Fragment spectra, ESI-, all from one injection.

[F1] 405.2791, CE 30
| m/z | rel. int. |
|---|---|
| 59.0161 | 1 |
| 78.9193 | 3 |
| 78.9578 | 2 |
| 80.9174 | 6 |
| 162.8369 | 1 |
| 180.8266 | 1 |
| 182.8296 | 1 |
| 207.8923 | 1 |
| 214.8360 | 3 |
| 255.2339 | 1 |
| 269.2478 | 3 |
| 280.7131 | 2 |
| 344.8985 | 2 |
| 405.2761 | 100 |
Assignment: Tentative composition C21H42O5P-. A better scan would help confirm this. Eluted at 66 s.

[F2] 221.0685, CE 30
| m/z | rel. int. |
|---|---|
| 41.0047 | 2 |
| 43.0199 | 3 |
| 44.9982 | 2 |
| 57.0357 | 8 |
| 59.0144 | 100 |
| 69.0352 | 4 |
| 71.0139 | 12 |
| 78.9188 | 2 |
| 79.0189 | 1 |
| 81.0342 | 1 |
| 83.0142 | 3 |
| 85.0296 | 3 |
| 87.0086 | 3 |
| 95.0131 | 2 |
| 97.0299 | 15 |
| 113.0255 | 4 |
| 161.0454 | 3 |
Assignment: Small ions: 97.0299 C5H5O2-, 71.0139 C3H3O2-, 59.0144 C2H3O2-, 57.0357 C3H5O-. Formula candidates: C7H14N2O4P- (89% of fragment height). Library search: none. The spectrum may be mixed. Eluted at 70 s.

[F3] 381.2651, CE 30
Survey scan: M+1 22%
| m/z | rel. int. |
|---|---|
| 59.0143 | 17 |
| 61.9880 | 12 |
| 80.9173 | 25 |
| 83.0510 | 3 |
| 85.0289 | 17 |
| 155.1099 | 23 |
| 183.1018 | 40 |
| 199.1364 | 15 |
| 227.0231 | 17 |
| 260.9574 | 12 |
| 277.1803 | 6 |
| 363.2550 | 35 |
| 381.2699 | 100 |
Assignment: Precursor loses H2O to 363.2550. Small ions: 85.0289 C4H5O2-, 83.0510 C5H7O-, 59.0143 C2H3O2-. No formula scored well. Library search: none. Eluted at 69 s.

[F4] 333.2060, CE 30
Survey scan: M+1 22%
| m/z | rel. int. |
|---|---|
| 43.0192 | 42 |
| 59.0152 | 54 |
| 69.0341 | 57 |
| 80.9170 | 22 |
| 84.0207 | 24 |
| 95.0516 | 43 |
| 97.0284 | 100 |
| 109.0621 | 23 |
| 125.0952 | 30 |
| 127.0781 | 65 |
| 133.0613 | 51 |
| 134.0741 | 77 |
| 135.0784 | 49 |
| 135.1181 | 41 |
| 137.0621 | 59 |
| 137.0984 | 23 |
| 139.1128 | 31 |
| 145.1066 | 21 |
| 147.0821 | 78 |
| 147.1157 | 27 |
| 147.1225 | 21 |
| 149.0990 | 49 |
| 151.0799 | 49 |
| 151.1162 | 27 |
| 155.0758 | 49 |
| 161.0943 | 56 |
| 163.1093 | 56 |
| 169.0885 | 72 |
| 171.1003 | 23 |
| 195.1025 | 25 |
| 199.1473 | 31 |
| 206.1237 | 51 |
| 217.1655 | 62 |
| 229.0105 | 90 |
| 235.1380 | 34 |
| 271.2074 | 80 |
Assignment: The ion is C20H29O4-. Eluted at 69 s.

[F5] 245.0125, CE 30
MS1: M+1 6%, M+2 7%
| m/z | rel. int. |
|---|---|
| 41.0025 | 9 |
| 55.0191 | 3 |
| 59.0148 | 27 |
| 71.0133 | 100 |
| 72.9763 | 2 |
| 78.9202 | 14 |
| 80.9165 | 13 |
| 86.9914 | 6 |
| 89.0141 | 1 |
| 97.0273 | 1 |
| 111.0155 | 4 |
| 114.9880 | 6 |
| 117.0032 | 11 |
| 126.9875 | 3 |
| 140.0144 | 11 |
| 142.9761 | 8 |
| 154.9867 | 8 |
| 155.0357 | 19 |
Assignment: Tentative composition C9H9O6S-. Estimated probability 0.51. Eluted at 66 s.
Assigned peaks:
  41.0025 C2HO-
  59.0148 C2H3O2-
  71.0133 C3H3O2-
  86.9914 C3H3OS-
  155.0357 C7H7O4- (loss of C2H2O2S)

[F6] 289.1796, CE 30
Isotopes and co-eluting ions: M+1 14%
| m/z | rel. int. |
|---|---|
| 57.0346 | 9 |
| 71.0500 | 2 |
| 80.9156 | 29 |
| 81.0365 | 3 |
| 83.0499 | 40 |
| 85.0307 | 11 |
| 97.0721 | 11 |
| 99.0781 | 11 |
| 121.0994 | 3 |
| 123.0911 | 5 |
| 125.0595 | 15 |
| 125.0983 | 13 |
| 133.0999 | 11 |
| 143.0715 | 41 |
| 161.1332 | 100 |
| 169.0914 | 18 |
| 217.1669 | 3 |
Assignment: The ion is C18H25O3-. A better scan would help confirm this. Estimated probability 0.94. Eluted at 62 s.
Assigned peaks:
  57.0346 C3H5O-
  83.0499 C5H7O-
  125.0983 C8H13O-
  143.0715 C7H11O3-
  161.1332 C12H17-

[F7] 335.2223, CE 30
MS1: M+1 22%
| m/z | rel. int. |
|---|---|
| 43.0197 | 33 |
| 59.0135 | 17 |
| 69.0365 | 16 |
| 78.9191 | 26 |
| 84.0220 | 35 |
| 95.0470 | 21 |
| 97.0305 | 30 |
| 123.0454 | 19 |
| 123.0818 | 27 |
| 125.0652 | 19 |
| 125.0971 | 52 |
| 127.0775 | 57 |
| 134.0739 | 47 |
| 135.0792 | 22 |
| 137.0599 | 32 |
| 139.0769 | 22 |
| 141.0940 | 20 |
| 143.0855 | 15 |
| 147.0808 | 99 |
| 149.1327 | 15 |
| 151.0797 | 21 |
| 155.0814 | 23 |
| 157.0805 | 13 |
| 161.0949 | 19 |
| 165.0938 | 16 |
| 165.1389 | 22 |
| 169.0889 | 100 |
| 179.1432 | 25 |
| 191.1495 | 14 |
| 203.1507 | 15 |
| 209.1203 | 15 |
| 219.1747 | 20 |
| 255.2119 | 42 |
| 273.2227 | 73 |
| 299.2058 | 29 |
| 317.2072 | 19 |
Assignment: The ion is C20H31O4-. Estimated probability 1.00. Eluted at 67 s.
Assigned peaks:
  43.0197 C2H3O-
  59.0135 C2H3O2-
  97.0305 C5H5O2-
  123.0454 C7H7O2-
  123.0818 C8H11O-
  125.0971 C8H13O-
  127.0775 C7H11O2-
  134.0739 C9H10O-•
  137.0599 C8H9O2-
  139.0769 C8H11O2-
  143.0855 C11H11-
  147.0808 C10H11O-
  149.1327 C11H17-
  179.1432 C12H19O-
  219.1747 C15H23O-
  255.2119 C19H27- (loss of CH4O4)
  273.2227 C19H29O- (loss of CH2O3)

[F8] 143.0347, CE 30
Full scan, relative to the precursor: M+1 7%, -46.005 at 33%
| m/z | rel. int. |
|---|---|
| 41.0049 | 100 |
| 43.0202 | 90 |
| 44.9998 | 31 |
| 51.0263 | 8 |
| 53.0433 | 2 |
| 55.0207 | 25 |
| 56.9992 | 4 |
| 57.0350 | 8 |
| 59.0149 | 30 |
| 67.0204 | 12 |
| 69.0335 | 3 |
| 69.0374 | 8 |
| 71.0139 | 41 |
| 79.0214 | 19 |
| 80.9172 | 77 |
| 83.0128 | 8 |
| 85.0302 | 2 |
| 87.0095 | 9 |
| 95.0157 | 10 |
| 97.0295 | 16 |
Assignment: The ion is C6H7O4-. This ion alone may not settle the call. Some main peaks are unassigned, so the spectrum may be mixed. Eluted at 70 s.

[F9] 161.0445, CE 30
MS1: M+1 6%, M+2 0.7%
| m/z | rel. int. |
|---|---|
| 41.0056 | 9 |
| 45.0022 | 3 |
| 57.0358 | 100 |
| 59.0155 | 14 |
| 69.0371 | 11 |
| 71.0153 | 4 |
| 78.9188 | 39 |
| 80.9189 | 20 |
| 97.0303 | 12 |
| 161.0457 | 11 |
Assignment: The ion is C6H9O5-. This ion alone may not settle the call. Eluted at 68 s.

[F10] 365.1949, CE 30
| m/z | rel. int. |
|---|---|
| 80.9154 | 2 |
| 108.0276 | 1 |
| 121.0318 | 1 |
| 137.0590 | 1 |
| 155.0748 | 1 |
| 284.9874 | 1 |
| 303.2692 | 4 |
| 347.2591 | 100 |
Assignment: Tentative composition C20H29O6-. This ion alone may not settle the call. Some main peaks are unassigned, so the spectrum may be mixed. The spectrum may be mixed. Eluted at 70 s.

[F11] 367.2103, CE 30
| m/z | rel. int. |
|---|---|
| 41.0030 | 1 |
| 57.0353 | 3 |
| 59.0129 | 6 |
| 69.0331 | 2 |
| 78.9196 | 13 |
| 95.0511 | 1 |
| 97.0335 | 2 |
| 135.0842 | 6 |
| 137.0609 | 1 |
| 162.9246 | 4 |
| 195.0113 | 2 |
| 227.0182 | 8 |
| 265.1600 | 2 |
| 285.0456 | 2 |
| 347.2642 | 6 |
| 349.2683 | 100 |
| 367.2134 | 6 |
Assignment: The ion is C20H31O6-. A better scan would help confirm this. Some main peaks are unassigned, so the spectrum may be mixed. The spectrum may be mixed. Eluted at 65 s.

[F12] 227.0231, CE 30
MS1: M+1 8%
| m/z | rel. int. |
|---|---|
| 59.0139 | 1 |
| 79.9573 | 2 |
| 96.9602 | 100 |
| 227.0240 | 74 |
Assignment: Likely formula C6H12O7S ([M-H]-, ion C6H11O7S-). Estimated probability 0.88. Eluted at 63 s.
Assigned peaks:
  96.9602 HO4S-
  227.0240 C6H11O7S- precursor

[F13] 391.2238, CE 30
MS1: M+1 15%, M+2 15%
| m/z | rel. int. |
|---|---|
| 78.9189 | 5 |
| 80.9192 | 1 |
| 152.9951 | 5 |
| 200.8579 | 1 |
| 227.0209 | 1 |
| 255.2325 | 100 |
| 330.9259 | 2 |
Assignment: Formula candidates: C19H36O6P- (64% of fragment height); C21H31N2O5- (64% of fragment height). Top candidate: [M-H]- of C19H37O6P. Under C19H36O6P-: fragments: 255.2325 C16H31O2-, 152.9951 C3H6O5P-. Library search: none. Eluted at 67 s.

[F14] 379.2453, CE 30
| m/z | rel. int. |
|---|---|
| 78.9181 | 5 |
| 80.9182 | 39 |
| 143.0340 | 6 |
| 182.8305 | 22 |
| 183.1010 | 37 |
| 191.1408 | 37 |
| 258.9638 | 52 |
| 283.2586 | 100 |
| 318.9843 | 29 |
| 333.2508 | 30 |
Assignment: Tentative composition C22H35O5-. A better scan would help confirm this. Some main peaks are unassigned, so the spectrum may be mixed. Eluted at 68 s.

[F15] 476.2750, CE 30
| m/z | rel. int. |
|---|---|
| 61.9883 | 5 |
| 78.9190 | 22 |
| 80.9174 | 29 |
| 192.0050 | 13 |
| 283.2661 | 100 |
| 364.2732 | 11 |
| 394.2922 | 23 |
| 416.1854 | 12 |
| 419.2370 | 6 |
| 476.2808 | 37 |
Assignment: Tentative composition C23H43NO7P-. This ion alone may not settle the call. Estimated probability 0.62. Eluted at 67 s.
Assigned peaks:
  283.2661 C18H35O2-
  476.2808 C23H43NO7P- precursor

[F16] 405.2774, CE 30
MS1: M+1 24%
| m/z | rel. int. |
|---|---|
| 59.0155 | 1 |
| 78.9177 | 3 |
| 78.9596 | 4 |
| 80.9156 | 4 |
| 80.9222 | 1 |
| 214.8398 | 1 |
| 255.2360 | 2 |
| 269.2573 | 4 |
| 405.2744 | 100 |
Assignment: Tentative composition C21H42O5P-. A better scan would help confirm this. Eluted at 67 s.

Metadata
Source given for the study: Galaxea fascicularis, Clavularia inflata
Acquired on: ABI Sciex 6600 TripleTOF
Run details: method: HILIC, negative mode; treatment: heat stress (33 °C); time: 72 h; material: whole coral holobiont; chromatography: HILIC; ACQUITY UPLC BEH Amide (100 x 2.1mm,1.7um)
Project: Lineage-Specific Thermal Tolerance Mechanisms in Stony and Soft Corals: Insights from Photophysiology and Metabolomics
